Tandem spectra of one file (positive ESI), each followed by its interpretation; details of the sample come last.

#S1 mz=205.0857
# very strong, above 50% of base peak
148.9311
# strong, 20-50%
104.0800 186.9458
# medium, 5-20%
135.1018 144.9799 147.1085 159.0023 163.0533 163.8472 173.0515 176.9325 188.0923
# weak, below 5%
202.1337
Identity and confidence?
Ion formula probably C12H13O3+. This scan alone may not settle the call. Some main peaks are unassigned, so the spectrum may be mixed. It comes off at 285 s.

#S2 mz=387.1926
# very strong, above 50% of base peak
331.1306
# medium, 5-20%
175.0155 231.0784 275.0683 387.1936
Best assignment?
Mass differences fit C4H8 to 331.1306. Formula candidates: C19H32O6P+ (score 0.63, explains 95%); C24H28NaO3+ (score 0.10, explains 95%). Under C19H32O6P+: fragment formulas: 331.1306 C15H24O6P+, 275.0683 C11H16O6P+, 231.0784 C10H16O4P+, 175.0155 C6H8O4P+. It comes off at 283 s.

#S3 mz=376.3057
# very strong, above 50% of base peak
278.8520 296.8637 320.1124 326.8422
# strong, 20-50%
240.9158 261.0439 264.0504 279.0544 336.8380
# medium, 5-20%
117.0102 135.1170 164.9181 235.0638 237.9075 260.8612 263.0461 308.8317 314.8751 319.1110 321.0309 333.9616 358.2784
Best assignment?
Low-mass fragments fit 135.1170 C10H15+. It comes off at 294 s.

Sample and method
Organism or sample type: Homo sapiens
MS platform: LTQ Velos ETD
Preparation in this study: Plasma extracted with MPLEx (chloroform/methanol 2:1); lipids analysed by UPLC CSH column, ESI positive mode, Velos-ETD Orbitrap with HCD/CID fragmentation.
Material: blood plasma
Method: LC-MS/MS lipidomics, positive mode
Clinical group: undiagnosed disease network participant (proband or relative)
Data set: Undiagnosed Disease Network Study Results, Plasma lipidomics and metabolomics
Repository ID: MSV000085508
